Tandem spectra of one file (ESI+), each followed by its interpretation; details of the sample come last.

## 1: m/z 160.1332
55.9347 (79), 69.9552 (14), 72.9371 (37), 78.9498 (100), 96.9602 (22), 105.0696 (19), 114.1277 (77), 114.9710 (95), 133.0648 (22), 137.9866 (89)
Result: Ion formula probably C8H18NO2+. This spectrum alone may not be enough to confirm it. Some main peaks are unassigned, so the spectrum may be mixed.

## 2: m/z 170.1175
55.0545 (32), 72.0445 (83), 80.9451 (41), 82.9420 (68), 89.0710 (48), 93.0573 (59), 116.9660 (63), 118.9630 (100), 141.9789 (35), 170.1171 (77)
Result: Composition C9H16NO2+; not identified further.

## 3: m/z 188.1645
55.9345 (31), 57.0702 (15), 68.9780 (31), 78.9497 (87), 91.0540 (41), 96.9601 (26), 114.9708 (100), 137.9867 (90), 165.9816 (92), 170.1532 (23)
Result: Ion formula probably C10H22NO2+. This spectrum alone may not be enough to confirm it. Some main peaks are unassigned, so the spectrum may be mixed.

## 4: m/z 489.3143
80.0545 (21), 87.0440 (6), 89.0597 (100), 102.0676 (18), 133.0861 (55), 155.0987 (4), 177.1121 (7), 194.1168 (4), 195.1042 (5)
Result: Low-mass fragments fit 133.0861 C6H13O3+, 89.0597 C4H9O2+, 87.0440 C4H7O2+. Commonly read as 133.0861 (polyethylene glycol unit), 89.0597 (polyethylene glycol unit), though other structures fit.

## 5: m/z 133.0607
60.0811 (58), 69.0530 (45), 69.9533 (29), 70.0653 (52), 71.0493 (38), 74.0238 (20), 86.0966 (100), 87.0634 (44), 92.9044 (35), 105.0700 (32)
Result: Ion C4H9N2O3+, likely [M+H]+ of C4H8N2O3; structure open. Some main peaks are unassigned, so the spectrum may be mixed.

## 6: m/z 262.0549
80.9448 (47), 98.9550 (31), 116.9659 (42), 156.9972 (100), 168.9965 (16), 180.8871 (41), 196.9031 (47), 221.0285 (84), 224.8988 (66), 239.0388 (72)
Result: Reads as inorganic or metal-containing ion.

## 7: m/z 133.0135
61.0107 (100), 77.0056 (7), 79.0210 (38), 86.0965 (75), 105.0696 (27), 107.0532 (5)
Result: Not annotated.

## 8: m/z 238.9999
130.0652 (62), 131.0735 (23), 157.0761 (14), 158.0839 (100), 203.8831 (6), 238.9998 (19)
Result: Unassigned.

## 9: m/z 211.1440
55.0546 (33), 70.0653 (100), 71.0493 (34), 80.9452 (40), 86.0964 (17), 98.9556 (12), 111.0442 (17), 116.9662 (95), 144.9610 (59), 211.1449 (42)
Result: Ion formula probably C11H19N2O2+.
Chance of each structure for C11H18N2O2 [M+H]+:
- Cyclo(proline-leucine), CC(C)CC1NC(=O)C2CCCN2C1=O: 18%
- something else: 82%
Peak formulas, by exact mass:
- 211.1449: C11H19N2O2+ (precursor)
- 111.0442: C6H7O2+
- 86.0964: C5H12N+
- 71.0493: C4H7O+
- 70.0653: C4H8N+
- 55.0546: C4H7+

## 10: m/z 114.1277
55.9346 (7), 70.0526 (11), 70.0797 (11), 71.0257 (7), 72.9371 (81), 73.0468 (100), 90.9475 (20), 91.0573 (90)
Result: Composition C7H16N+; not identified further. Some main peaks are unassigned, so the spectrum may be mixed.

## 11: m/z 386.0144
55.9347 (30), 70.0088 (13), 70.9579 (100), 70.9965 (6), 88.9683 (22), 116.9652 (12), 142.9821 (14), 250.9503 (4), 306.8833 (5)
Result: Reads as inorganic or metal-containing ion.

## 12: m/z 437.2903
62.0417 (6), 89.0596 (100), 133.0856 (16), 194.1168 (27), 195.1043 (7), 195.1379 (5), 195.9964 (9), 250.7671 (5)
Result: Low-mass fragments fit 89.0596 C4H9O2+. Commonly read as 89.0596 (polyethylene glycol unit), though other structures fit.

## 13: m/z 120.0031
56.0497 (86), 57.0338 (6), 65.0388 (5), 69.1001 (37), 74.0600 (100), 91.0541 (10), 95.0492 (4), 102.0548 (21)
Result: Unknown.

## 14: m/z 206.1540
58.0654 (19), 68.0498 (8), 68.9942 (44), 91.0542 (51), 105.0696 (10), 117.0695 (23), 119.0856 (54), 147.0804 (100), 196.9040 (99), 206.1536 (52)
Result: Ion C13H20NO+, likely [M+H]+ of C13H19NO; structure open.
Chance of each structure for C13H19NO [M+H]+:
- CCCNC1CCc2c(O)cccc2C1: 10%
- 2,4,6-trimethyl-N-propylbenzamide, CCCNC(=O)c1c(C)cc(C)cc1C: 4%
- something else: 86%
Peak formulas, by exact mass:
- 206.1536: C13H20NO+ (precursor)
- 147.0804: C10H11O+
- 119.0856: C9H11+
- 117.0695: C9H9+
- 105.0696: C8H9+
- 91.0542: C7H7+
- 68.0498: C4H6N+
- 58.0654: C3H8N+

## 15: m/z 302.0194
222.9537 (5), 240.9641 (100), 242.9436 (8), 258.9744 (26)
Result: Reads as inorganic or metal-containing ion.

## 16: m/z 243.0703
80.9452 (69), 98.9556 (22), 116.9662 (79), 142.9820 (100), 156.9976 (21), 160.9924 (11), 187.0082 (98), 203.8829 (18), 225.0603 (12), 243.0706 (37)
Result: Neutral losses: H2O to 225.0603, C4H8 to 187.0082.

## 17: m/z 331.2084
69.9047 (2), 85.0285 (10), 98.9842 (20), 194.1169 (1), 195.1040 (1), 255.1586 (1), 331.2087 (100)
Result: Low-mass fragments fit 85.0285 C4H5O2+. Candidate ion formulas, none certain: C15H32NaO6+ 0.11.

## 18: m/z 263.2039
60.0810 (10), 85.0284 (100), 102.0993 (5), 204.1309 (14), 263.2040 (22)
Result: Neutral losses: C3H9N to 204.1309. Low-mass fragments fit 60.0810 C3H10N+.

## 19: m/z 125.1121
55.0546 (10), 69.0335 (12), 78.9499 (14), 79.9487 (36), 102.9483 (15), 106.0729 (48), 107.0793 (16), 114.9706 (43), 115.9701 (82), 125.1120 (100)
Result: No annotation.

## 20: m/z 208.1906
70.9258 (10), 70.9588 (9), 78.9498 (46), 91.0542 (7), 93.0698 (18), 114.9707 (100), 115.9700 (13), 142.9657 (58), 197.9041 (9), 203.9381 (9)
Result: Unassigned.

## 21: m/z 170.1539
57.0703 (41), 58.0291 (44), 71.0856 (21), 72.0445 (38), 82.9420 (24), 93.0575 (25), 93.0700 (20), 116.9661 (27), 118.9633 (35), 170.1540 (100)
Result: Ion C10H20NO+, likely [M+H]+ of C10H19NO; structure open.
Peak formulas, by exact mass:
- 170.1540: C10H20NO+ (precursor)
- 93.0700: C7H9+
- 72.0445: C3H6NO+
- 71.0856: C5H11+
- 58.0291: C2H4NO+
- 57.0703: C4H9+

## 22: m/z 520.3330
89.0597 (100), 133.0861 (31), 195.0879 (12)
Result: [M+NH4]+ of C22H46O12, probably undecaethylene glycol, OCCOCCOCCOCCOCCOCCOCCOCCOCCOCCOCCO. Likely class: Organooxygen compounds.
Chance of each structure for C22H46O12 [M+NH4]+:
- undecaethylene glycol, OCCOCCOCCOCCOCCOCCOCCOCCOCCOCCOCCO: 76%
- something else: 24%
Peak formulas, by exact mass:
- 133.0861: C6H13O3+ (*CCOCCOCCO)
- 89.0597: C4H9O2+ (*CCOCCO)

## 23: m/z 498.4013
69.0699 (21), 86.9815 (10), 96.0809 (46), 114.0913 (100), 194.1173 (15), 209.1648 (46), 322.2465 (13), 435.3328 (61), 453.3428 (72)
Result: Neutral losses: C2H7N to 453.3428. Low-mass fragments fit 114.0913 C6H12NO+, 96.0809 C6H10N+, 69.0699 C5H9+.

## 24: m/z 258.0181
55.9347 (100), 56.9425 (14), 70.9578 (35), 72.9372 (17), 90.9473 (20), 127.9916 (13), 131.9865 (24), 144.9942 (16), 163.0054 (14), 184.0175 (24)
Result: Reads as inorganic or metal-containing ion.

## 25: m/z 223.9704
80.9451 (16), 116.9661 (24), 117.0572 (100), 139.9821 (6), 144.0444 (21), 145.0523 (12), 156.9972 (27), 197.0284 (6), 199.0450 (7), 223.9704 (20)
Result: Ion C9H7BrNO+, likely [M+H]+ of C9H6BrNO; structure open.
Chance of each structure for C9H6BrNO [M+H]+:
- 5-Bromoindole-3-carboxaldehyde, O=Cc1c[nH]c2ccc(Br)cc12: 10%
- 6-Bromoindole-3-carboxaldehyde, O=Cc1c[nH]c2cc(Br)ccc12: 10%
- 2-bromo-1H-indole-3-carbaldehyde, O=Cc1c(Br)[nH]c2ccccc12: 5%
- 7-bromoquinolin-4-ol, O=c1cc[nH]c2cc(Br)ccc12: 3%
- something else: 72%
Peak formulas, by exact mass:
- 223.9704: C9H7BrNO+ (precursor)
- 145.0523: C9H7NO+•
- 144.0444: C9H6NO+
- 117.0572: C8H7N+•

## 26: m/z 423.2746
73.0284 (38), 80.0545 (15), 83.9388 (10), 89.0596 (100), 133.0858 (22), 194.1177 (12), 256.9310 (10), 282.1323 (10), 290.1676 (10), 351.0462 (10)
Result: Ion formula probably C24H39O6+.
Peak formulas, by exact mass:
- 73.0284: C3H5O2+

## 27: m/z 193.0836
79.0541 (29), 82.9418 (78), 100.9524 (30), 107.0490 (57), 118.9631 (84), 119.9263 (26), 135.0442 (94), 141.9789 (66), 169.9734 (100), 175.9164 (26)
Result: Ion formula probably C9H14NaO3+. This spectrum alone may not be enough to confirm it. Some main peaks are unassigned, so the spectrum may be mixed.

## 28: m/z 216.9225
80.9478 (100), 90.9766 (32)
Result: Reads as inorganic or metal-containing ion.

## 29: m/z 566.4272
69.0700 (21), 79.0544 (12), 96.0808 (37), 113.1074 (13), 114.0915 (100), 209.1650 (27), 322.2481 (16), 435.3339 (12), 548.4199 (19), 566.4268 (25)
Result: Ion formula probably C30H56N5O5+. Likely class: Lactams.
Chance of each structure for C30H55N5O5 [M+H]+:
- O=C1CCCCCNC(=O)CCCCCNC(=O)CCCCCNC(=O)CCCCCNC(=O)CCCCCN1: 48%
- something else: 52%
Peak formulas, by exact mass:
- 566.4268: C30H56N5O5+ (precursor)
- 435.3339: C24H43N4O3+
- 322.2481: C18H32N3O2+
- 209.1650: C12H21N2O+
- 114.0915: C6H12NO+
- 113.1074: C6H13N2+
- 96.0808: C6H10N+
- 79.0544: C6H7+
- 69.0700: C5H9+

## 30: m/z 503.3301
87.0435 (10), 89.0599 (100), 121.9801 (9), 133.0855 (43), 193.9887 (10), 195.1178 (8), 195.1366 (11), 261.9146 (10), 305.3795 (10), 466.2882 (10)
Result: Low-mass fragments fit 89.0599 C4H9O2+, 87.0435 C4H7O2+. Commonly read as 89.0599 (polyethylene glycol unit), though other structures fit.

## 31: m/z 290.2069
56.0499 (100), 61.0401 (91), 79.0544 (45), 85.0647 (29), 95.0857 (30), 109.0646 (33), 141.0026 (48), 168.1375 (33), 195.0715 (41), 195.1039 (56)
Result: Low-mass fragments fit 95.0857 C7H11+, 85.0647 C5H9O+, 79.0544 C6H7+, 56.0499 C3H6N+.

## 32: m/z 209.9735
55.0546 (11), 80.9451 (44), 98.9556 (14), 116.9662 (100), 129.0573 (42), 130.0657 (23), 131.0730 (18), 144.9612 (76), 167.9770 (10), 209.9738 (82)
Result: No confident match or formula.

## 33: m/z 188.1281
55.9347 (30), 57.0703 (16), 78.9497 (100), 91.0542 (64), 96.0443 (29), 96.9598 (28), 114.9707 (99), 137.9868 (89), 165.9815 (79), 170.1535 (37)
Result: Composition C9H18NO3+; not identified further. Some main peaks are unassigned, so the spectrum may be mixed.

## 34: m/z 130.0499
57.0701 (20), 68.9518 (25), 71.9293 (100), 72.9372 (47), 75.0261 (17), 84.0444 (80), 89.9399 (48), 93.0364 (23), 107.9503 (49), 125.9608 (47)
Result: Ion C5H8NO3+, likely [M+H]+ of C5H7NO3; structure open. Some main peaks are unassigned, so the spectrum may be mixed.

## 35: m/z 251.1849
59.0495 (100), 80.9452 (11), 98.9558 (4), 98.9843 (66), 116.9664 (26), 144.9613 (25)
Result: Ion formula probably C12H27O5+. This spectrum alone may not be enough to confirm it. Some main peaks are unassigned, so the spectrum may be mixed.
